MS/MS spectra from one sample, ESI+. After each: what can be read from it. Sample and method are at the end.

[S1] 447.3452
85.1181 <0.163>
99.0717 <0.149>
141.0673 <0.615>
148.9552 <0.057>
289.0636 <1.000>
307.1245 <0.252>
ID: Best ion formula, uncertain: C28H47O4+. This scan alone may not settle the call. Much of the strong signal is not assigned to this ion. Elutes at 5245 s.

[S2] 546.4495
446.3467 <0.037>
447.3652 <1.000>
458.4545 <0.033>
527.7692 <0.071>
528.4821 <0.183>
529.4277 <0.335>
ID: Best ion formula, uncertain: C34H60NO4+. Elutes at 5246 s.

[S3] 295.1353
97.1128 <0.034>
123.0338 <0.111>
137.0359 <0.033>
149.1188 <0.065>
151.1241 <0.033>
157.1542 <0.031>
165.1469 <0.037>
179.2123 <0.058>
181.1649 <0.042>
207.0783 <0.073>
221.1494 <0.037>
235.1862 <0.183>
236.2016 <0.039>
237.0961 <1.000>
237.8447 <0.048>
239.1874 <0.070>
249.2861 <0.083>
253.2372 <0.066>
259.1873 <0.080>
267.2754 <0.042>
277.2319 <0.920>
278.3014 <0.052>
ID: Likely siloxane background ion. This scan alone may not settle the call. Elutes at 5246 s.

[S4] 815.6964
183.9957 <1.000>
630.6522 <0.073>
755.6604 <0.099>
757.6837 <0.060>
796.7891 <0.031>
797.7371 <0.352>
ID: Best ion formula, uncertain: C47H96N2O6P+. Elutes at 5248 s.

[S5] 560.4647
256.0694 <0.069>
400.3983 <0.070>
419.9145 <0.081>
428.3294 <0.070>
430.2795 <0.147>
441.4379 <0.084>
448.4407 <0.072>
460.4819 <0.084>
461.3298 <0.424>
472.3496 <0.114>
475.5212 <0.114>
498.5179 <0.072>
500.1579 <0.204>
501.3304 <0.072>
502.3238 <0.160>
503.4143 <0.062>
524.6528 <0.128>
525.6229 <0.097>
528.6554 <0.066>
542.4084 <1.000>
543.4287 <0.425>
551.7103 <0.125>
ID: Best ion formula, uncertain: C35H62NO4+. This scan alone may not settle the call. Much of the strong signal is not assigned to this ion. Elutes at 5254 s.

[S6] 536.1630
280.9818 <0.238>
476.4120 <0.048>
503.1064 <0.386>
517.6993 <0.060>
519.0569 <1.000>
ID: Likely siloxane background ion. This scan alone may not settle the call. Elutes at 5264 s.

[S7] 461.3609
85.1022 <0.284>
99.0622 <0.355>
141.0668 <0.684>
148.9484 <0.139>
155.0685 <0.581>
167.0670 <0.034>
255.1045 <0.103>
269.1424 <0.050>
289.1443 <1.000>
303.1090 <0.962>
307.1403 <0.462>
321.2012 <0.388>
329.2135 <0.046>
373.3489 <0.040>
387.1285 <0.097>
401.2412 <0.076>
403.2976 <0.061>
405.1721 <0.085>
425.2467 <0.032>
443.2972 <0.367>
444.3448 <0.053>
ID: Composition C29H49O4+; not identified further. This scan alone may not settle the call. Much of the strong signal is not assigned to this ion. Elutes at 5269 s.

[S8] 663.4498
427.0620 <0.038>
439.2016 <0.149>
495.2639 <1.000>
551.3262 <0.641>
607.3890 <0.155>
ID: Likely Tris(2,4-di-tert-butylphenyl)phosphate, CC(C)(C)c1ccc(OP(=O)(Oc2ccc(C(C)(C)C)cc2C(C)(C)C)Oc2ccc(C(C)(C)C)cc2C(C)(C)C)c(C(C)(C)C)c1 (C42H63O4P, [M+H]+). Likely class: Organic phosphoric acids and derivatives. Elutes at 5275 s.
Annotated peaks: 439.2016 C26H32O4P+ | 495.2639 C30H40O4P+ | 551.3262 C34H48O4P+ | 607.3890 C38H56O4P+ (C4H8 lost)
Ranked candidates for C42H63O4P [M+H]+: Tris(2,4-di-tert-butylphenyl)phosphate, CC(C)(C)c1ccc(OP(=O)(Oc2ccc(C(C)(C)C)cc2C(C)(C)C)Oc2ccc(C(C)(C)C)cc2C(C)(C)C)c(C(C)(C)C)c1 (80%) | tris(3,5-ditert-butylphenyl) phosphate, CC(C)(C)c1cc(OP(=O)(Oc2cc(C(C)(C)C)cc(C(C)(C)C)c2)Oc2cc(C(C)(C)C)cc(C(C)(C)C)c2)cc(C(C)(C)C)c1 (4%) | none of these (16%)

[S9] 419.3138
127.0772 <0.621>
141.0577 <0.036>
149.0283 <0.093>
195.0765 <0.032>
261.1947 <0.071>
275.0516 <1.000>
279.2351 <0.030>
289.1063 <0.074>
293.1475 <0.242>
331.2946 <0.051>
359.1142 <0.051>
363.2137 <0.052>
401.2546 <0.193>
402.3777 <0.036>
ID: Best ion formula, uncertain: C26H43O4+. This scan alone may not settle the call. Much of the strong signal is not assigned to this ion. Elutes at 5283 s.

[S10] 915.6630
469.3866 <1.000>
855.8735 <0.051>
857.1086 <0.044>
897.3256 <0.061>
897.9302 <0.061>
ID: Best ion formula, uncertain: C56H92NaO8+. Elutes at 5305 s.

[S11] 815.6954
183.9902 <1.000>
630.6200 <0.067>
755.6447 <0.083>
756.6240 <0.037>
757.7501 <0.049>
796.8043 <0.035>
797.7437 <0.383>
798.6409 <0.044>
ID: Best ion formula, uncertain: C47H96N2O6P+. This scan alone may not settle the call. Elutes at 5309 s.

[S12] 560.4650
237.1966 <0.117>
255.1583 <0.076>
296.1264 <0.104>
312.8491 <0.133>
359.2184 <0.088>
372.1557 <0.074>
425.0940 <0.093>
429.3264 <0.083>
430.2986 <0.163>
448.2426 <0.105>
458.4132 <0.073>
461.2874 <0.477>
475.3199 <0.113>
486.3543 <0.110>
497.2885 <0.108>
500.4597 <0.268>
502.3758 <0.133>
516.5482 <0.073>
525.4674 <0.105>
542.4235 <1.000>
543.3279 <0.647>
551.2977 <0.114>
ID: Best ion formula, uncertain: C35H62NO4+. This scan alone may not settle the call. Much of the strong signal is not assigned to this ion. Elutes at 5317 s.

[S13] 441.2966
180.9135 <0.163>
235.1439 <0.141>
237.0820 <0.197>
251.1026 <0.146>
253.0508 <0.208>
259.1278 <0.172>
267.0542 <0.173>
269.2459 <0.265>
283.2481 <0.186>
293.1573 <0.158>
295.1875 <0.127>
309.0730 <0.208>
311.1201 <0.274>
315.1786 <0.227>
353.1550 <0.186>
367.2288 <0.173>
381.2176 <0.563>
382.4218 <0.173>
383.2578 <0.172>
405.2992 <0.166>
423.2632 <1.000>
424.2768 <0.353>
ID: Best ion formula, uncertain: C26H42NaO4+. This scan alone may not settle the call. Elutes at 5318 s.

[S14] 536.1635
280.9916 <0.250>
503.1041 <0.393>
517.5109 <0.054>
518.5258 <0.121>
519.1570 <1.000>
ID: Likely siloxane background ion. This scan alone may not settle the call. Elutes at 5325 s.

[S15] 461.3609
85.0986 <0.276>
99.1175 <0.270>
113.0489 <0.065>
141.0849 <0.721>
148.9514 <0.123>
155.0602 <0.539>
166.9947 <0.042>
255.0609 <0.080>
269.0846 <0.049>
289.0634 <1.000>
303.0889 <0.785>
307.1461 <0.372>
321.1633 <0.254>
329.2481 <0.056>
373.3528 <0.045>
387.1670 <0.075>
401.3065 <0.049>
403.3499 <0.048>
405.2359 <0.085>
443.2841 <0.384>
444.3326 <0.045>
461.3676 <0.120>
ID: Best ion formula, uncertain: C29H49O4+. This scan alone may not settle the call. Much of the strong signal is not assigned to this ion. Elutes at 5331 s.

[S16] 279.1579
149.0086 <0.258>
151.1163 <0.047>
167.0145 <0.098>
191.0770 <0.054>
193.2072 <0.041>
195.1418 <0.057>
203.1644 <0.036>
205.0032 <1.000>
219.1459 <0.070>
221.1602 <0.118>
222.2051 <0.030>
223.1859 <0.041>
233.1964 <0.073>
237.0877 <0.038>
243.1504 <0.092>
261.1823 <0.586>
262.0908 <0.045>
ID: Composition C16H23O4+; not identified further. This scan alone may not settle the call. Much of the strong signal is not assigned to this ion. Elutes at 5334 s.

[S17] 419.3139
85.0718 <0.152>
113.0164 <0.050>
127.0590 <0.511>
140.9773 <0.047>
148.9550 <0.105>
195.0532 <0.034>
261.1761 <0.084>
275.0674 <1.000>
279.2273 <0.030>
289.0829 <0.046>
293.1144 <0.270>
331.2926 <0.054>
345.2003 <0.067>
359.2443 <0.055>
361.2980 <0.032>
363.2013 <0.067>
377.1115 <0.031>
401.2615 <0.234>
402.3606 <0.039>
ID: Composition C26H43O4+; not identified further. This scan alone may not settle the call. Much of the strong signal is not assigned to this ion. Elutes at 5345 s.

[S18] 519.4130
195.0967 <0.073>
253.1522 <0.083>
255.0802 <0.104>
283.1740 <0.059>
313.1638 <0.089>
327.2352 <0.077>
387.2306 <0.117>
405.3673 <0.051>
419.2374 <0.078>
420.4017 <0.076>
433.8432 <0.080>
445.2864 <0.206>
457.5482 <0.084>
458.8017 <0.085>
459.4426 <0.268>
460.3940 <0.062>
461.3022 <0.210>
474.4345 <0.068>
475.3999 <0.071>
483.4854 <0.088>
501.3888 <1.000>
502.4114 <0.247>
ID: Best ion formula, uncertain: C31H55N2O4+. This scan alone may not settle the call. Much of the strong signal is not assigned to this ion. Elutes at 5364 s.

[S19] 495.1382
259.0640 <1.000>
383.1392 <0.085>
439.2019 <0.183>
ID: Formula candidates: C20H28N2NaO9S+ 0.17. Elutes at 5364 s.

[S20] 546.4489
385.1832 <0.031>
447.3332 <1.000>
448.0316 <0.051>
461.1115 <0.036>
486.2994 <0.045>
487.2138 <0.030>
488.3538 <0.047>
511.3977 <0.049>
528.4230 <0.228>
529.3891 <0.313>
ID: Best ion formula, uncertain: C34H60NO4+. This scan alone may not settle the call. Elutes at 5370 s.
Annotated peaks: 447.3332 C27H45NO4+•

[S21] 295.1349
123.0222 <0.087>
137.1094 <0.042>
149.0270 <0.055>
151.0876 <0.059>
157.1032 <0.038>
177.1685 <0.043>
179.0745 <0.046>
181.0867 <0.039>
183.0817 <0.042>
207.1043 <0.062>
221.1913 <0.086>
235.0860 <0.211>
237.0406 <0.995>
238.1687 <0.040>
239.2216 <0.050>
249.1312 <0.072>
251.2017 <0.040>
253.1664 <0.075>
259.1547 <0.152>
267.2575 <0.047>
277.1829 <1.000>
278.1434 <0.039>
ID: Likely siloxane background ion. This scan alone may not settle the call. Elutes at 5371 s.

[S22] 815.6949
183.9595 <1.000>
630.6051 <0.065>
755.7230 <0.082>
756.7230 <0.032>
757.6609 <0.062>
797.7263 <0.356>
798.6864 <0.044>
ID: Best ion formula, uncertain: C47H96N2O6P+. Much of the strong signal is not assigned to this ion. Elutes at 5373 s.

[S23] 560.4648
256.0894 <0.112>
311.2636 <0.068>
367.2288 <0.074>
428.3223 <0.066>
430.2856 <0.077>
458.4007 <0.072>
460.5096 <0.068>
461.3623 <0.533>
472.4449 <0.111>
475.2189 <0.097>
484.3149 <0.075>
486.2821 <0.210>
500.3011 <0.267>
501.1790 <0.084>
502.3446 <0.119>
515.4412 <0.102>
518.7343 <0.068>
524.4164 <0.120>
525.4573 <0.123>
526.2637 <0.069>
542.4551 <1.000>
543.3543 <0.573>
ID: Best ion formula, uncertain: C35H62NO4+. Elutes at 5380 s.

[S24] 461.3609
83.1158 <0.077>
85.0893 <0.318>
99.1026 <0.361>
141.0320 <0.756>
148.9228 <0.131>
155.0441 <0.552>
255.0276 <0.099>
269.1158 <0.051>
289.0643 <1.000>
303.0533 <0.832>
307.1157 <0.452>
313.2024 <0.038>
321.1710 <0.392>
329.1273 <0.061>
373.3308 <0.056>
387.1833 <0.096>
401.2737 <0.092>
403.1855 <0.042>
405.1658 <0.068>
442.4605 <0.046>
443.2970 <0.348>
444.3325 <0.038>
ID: Composition C29H49O4+; not identified further. This scan alone may not settle the call. Much of the strong signal is not assigned to this ion. Elutes at 5393 s.

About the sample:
Source: Mus musculus
Mass spectrometer: LTQ Orbitrap Velos
Method: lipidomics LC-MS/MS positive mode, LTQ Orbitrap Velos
Material: lung
Time: 2 days
Project: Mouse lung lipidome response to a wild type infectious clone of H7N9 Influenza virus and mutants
